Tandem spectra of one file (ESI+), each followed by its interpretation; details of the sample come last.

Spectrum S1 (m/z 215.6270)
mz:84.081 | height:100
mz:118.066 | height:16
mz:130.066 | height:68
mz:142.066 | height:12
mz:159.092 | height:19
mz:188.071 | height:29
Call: Unknown. tR 65 s.

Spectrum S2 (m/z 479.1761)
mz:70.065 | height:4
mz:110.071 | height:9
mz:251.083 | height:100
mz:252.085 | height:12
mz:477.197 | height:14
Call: Best ion formula, uncertain: C20H32N4NaO4S2+. (p = 0.85). tR 182 s.
Assigned peaks: 110.071: C5H8N3+

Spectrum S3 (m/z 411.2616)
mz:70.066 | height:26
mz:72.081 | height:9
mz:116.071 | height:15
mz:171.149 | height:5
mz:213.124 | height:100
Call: Likely CC(C)C(N)C(=O)NC(C(=O)N1CCCC1C(=O)N1CCCC1C(=O)O)C(C)C or a close isomer (C20H34N4O5, [M+H]+). (p = 0.76). tR 83 s.
Chance of each structure for C20H34N4O5 [M+H]+: CC(C)C(N)C(=O)NC(C(=O)N1CCCC1C(=O)N1CCCC1C(=O)O)C(C)C, p=0.76 | not listed, p=0.24
Assigned peaks: 70.066: C4H8N+ | 72.081: C4H10N+ | 116.071: C5H10NO2+ | 171.149: C9H19N2O+ | 213.124: C10H17N2O3+

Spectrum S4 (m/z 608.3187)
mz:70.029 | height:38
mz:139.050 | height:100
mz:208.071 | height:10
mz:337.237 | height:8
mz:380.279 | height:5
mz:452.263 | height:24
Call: Formula candidates: C28H51NO11P+ 0.25. By mass alone: 70.029 C3H4NO+. tR 668 s.

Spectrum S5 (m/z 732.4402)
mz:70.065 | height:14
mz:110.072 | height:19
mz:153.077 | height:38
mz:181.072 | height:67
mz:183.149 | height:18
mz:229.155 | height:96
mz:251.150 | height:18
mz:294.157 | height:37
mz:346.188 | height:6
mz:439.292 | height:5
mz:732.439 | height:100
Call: Best ion formula, uncertain: C35H58N9O8+. (p = 0.65). tR 391 s.
Assigned peaks: 70.065: C4H8N+ | 110.072: C5H8N3+ | 153.077: C6H9N4O+ | 181.072: C7H9N4O2+ | 183.149: C10H19N2O+ | 229.155: C11H21N2O3+ | 732.439: C35H58N9O8+ (precursor)

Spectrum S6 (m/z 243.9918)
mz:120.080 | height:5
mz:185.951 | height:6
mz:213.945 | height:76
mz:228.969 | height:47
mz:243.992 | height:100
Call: C9H10NOS3+; most likely C9H9NOS3 as [M+H]+. No structure assigned. A better scan would help confirm this. (p = 0.92). tR 447 s.
Chance of each structure for C9H9NOS3 [M+H]+: CSc1nc2ccc(O)c(SC)c2s1 (in silico), p=0.07 | CSc1cc(O)c2nc(SC)sc2c1 (in silico), p=0.05 | CSc1nc2c(SC)cc(O)cc2s1 (in silico), p=0.03 | not listed, p=0.85
Assigned peaks: 120.080: C8H10N+ | 185.951: C6H4NS3+ (loss of C3H6O) | 213.945: C7H4NOS3+ (loss of C2H6) | 243.992: C9H10NOS3+ (precursor)

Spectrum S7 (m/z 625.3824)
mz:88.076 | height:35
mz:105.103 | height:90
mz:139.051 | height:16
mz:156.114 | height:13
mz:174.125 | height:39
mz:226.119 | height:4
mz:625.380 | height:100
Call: By mass alone: 105.103 C4H13N2O+, 88.076 C4H10NO+. tR 566 s.

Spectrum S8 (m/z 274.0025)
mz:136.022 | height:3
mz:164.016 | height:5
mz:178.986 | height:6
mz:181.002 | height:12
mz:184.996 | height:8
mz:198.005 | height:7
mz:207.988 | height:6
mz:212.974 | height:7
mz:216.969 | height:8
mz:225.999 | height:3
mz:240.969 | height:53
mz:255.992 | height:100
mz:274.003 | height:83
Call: [M+H]+ of C10H11NO2S3, probably 7-hydroxy-5,8-bis(methylsulanyl)-4H-1,4-benzothiazin-3-one, CSc1cc(O)c(SC)c2c1NC(=O)CS2. Likely class: Benzothiazines. (p = 0.80). tR 404 s.
Chance of each structure for C10H11NO2S3 [M+H]+: 7-hydroxy-5,8-bis(methylsulanyl)-4H-1,4-benzothiazin-3-one, CSc1cc(O)c(SC)c2c1NC(=O)CS2, p=0.80 | not listed, p=0.20
Assigned peaks: 164.016: C8H6NOS+ | 207.988: C9H6NOS2+ (loss of CH6OS) | 255.992: C10H10NOS3+ (loss of H2O) | 274.003: C10H12NO2S3+ (precursor)

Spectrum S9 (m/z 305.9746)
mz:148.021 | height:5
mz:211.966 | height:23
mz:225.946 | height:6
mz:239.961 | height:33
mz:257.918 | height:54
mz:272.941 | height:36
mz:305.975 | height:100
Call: Likely inorganic or metal-containing ion. (p = 0.80). tR 502 s.

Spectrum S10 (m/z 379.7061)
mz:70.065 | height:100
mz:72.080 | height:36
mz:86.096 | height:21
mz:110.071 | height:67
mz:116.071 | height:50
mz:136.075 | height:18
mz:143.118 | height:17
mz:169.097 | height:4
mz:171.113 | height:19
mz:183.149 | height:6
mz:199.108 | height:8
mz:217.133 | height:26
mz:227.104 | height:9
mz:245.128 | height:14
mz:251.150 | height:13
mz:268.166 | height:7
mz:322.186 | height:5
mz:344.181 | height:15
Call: By mass alone: 116.071 C5H10NO2+, 86.096 C5H12N+, 72.080 C4H10N+, 70.065 C4H8N+. Possible markers: 86.096 (leucine or isoleucine immonium), 70.065 (proline immonium). tR 310 s.

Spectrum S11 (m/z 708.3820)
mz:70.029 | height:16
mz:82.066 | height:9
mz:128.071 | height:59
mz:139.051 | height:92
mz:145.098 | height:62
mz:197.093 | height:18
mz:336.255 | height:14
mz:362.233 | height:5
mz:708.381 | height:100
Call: By mass alone: 82.066 C5H8N+, 70.029 C3H4NO+. tR 552 s.

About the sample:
Organism: Burkholderia cenocepacia
Acquired on: impact II
Time: 48 h
Extract: solid-phase extraction
Strain: J21315
Treatment: untreated control
Medium: LB
Project: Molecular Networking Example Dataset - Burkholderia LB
